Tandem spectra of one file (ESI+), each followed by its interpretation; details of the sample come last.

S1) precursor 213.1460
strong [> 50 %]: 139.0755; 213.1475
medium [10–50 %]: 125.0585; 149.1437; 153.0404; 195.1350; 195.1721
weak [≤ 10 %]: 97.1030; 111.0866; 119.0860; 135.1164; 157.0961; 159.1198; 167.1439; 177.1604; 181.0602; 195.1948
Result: Ion formula probably C12H21O3+. Retention 1091 s.

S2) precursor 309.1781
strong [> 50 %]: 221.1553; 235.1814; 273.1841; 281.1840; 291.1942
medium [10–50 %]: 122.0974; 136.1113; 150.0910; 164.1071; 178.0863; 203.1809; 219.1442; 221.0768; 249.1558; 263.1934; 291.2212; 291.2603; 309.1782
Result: Ion formula probably C14H30O5P+. This spectrum alone may not be enough to confirm it. Retention 1042 s.

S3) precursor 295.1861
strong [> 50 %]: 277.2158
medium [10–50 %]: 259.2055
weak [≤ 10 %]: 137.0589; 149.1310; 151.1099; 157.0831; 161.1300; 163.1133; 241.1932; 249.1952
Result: Ion formula probably C17H27O4+. This scan alone may not settle the call. Much of the strong signal is not assigned to this ion. Retention 1080 s.

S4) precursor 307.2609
strong [> 50 %]: 289.2511 [C20H33O+]; 307.2635 [precursor]
medium [10–50 %]: 217.1396; 219.1586; 265.1983; 271.2419 [C20H31+]
weak [≤ 10 %]: 123.1164 [C9H15+]; 135.1173 [C10H15+]; 137.1323 [C10H17+]; 149.1324 [C11H17+]; 153.1260; 159.1167 [C12H15+]; 161.1329 [C12H17+]; 163.1102; 181.1217 [C11H17O2+]; 215.1803; 245.1685; 247.1927
Result: Ion formula C20H35O2+; adduct and structure open. This scan alone may not settle the call. Retention 1044 s.

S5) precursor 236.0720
strong [> 50 %]: 219.0499 [C12H11O2S+]
medium [10–50 %]: 141.0020 [C6H5O2S+ (piece *S(=O)(=O)c1ccccc1)]; 236.0720
weak [≤ 10 %]: 218.1959
Result: [M+NH4]+ of C12H10O2S, probably Diphenylsulfone, O=S(=O)(c1ccccc1)c1ccccc1. Retention 1096 s.
Ranked candidates for C12H10O2S [M+NH4]+: 78% Diphenylsulfone, O=S(=O)(c1ccccc1)c1ccccc1 | 22% other

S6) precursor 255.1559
strong [> 50 %]: 199.0968 [C10H15O4+]; 255.1579 [precursor]
medium [10–50 %]: 181.0882 [C10H13O3+]; 195.1406 [C12H19O2+]; 237.1501 [C14H21O3+]
weak [≤ 10 %]: 111.0815 [C7H11O+]; 135.0811 [C9H11O+]; 135.1175 [C10H15+]; 151.1516; 153.0914 [C9H13O2+]; 167.0993; 181.0781; 209.1503; 211.1377; 214.0407; 226.0997; 237.1899; 237.2136
Result: Ion C14H23O4+, likely [M+H]+ of C14H22O4; structure open. This scan alone may not settle the call. Retention 1090 s.
Ranked candidates for C14H22O4 [M+H]+: 6% dibutyl hex-3-ynedioate, CCCCOC(=O)CC#CCC(=O)OCCCC | 5% dibutyl 2,3-dimethylidenebutanedioate, C=C(C(=C)C(=O)OCCCC)C(=O)OCCCC | 89% other

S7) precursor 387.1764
strong [> 50 %]: 105.0705 [C8H9+]
medium [10–50 %]: 121.0651 [C8H9O+]; 387.1748
weak [≤ 10 %]: 244.2614; 369.2445
Result: Tentatively Cc1ccc(C2OC3COC(c4ccc(C)cc4)OC3C(C(O)CO)O2)cc1 (C22H26O6, [M+H]+). This scan alone may not settle the call. Retention 1070 s.
Ranked candidates for C22H26O6 [M+H]+: 62% Cc1ccc(C2OC3COC(c4ccc(C)cc4)OC3C(C(O)CO)O2)cc1 | 38% other

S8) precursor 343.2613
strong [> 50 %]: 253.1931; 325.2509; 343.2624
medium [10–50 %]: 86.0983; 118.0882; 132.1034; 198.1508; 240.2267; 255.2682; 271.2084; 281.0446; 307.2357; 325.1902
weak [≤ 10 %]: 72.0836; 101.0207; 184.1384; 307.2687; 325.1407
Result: Small ions: 118.0882 C5H12NO2+, 86.0983 C5H12N+. Often a marker: 86.0983 (leucine or isoleucine immonium); isomers are possible. No formula scored well. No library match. Retention 1088 s.

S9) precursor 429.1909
strong [> 50 %]: 133.0644 [C9H9O+]
medium [10–50 %]: 279.1230 [C15H19O5+]; 429.1958 [precursor]
weak [≤ 10 %]: 341.0165
Result: Ion formula probably C24H29O7+. Retention 1065 s.

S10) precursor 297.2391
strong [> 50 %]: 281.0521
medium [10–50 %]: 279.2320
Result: Likely siloxane background ion. This scan alone may not settle the call. Retention 1084 s.

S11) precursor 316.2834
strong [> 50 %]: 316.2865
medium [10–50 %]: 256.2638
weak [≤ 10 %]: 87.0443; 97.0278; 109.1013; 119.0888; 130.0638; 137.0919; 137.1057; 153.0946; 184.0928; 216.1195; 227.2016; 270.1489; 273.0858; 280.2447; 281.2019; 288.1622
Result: Losses from the precursor: C2H4O2 to 256.2638. Small ions: 87.0443 C4H7O2+. No formula scored well. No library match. Retention 1082 s.

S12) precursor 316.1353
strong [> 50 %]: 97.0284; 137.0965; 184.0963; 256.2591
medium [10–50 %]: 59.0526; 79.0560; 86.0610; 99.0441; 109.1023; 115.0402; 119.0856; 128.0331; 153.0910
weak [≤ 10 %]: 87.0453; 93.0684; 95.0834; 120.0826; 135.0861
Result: Losses from the precursor: C5H8O4 to 184.0963. Small ions: 109.1023 C8H13+, 87.0453 C4H7O2+, 86.0610 C4H8NO+, 79.0560 C6H7+. Tentative formulas, best first: C14H22NO7+ (score 0.18, explains 78%); C12H23NNaO7+ (score 0.17, explains 83%). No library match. Retention 1076 s.

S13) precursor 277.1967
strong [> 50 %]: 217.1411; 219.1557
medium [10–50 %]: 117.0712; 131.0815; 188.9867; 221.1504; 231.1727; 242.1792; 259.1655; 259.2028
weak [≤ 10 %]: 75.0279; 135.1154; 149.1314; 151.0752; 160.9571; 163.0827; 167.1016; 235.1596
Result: No formula scored well. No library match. Retention 1087 s.

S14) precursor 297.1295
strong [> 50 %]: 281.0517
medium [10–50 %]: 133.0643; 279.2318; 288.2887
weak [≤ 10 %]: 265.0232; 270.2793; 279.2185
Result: Likely siloxane background ion. Retention 1066 s.

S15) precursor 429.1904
strong [> 50 %]: 133.0651 [C9H9O+]
medium [10–50 %]: 237.1131 [C13H17O4+]; 279.1241 [C15H19O5+]; 293.1808; 388.1706; 411.2313
weak [≤ 10 %]: 265.1228 [C18H17O2+]; 329.2504; 355.2029; 411.2509; 429.1849
Result: Ion formula probably C24H29O7+. Another ion of the same compound would help confirm this. Retention 1041 s.

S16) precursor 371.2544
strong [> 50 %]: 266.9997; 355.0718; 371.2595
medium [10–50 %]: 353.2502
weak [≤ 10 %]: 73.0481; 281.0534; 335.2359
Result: Ion formula probably C24H35O3+. Much of the strong signal is not assigned to this ion. Retention 1064 s.

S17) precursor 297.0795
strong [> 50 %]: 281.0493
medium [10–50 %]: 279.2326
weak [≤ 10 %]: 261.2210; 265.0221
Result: Likely siloxane background ion. Retention 1094 s.

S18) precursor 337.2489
strong [> 50 %]: 319.2440 [C24H31+]; 337.2525 [precursor]
weak [≤ 10 %]: 209.1259; 209.1378; 211.1457; 223.1433; 227.1432 [C16H19O+]; 237.1701; 255.2256; 293.2294 [C22H29+]; 309.2163; 319.1831
Result: Ion formula probably C24H33O+. This scan alone may not settle the call. Retention 1059 s.

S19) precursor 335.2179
strong [> 50 %]: 335.2204 [precursor]
medium [10–50 %]: 289.2131; 299.2048 [C20H27O2+]; 317.2114 [C20H29O3+]
weak [≤ 10 %]: 202.1102; 207.0652 [C11H11O4+]; 207.1383 [C13H19O2+]; 229.1612 [C16H21O+]; 243.2103 [C18H27+]; 253.1898; 271.2011; 281.1907 [C20H25O+]; 289.0945; 289.2275; 317.1495; 317.2306; 317.2625; 319.2025
Result: Ion C20H31O4+, likely [M+H]+ of C20H30O4; structure open. Retention 1083 s.

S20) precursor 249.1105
strong [> 50 %]: 135.0812 [C9H11O+]
medium [10–50 %]: 97.0284 [C5H5O2+]; 137.0587 [C8H9O2+]; 179.0477; 189.1257; 203.1087 [C13H15O2+]; 207.0818; 231.1102; 231.1304
weak [≤ 10 %]: 107.0844 [C8H11+]; 115.0503; 123.0437 [C7H7O2+]; 137.0688; 157.1022 [C12H13+]; 165.1247; 185.1430; 213.1702; 231.1946
Result: Ion formula probably C14H17O4+. Retention 1080 s.

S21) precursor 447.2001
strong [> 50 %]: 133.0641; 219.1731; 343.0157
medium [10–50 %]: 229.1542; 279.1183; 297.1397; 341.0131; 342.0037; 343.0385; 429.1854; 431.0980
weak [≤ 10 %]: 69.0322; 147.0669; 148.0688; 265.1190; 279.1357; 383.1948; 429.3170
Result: Ion formula probably C24H31O8+. Retention 1043 s.

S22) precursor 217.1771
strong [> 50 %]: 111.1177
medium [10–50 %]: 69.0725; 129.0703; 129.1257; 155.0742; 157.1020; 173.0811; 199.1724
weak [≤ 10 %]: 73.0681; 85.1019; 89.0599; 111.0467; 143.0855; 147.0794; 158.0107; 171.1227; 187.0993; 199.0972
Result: Ion formula probably C12H25O3+. Another ion of the same compound would help confirm this. Retention 1094 s.

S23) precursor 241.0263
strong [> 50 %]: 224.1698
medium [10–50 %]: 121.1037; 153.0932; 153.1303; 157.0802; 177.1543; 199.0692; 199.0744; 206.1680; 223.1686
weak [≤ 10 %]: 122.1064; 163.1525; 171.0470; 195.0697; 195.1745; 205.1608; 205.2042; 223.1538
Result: Ion formula C12H10NaO2S+; adduct and structure open. Another ion of the same compound would help confirm this. Retention 1094 s.

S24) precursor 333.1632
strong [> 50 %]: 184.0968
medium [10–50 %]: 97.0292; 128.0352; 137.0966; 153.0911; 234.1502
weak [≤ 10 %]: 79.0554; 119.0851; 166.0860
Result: Ion formula probably C17H26NaO5+. Another ion of the same compound would help confirm this. Much of the strong signal is not assigned to this ion. Retention 1076 s.

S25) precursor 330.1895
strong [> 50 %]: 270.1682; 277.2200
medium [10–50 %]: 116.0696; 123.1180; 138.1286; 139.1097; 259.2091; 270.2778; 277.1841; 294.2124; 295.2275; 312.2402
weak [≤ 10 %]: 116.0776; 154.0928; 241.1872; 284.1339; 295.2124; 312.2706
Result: Ion formula probably C16H28NO6+. Retention 1090 s.

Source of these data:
Instrument: TripleTOF 5600
Method: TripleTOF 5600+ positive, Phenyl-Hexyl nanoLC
Treatment: 1 M NaCl (optimal)
Material: culture medium
Run type: medium control
Title: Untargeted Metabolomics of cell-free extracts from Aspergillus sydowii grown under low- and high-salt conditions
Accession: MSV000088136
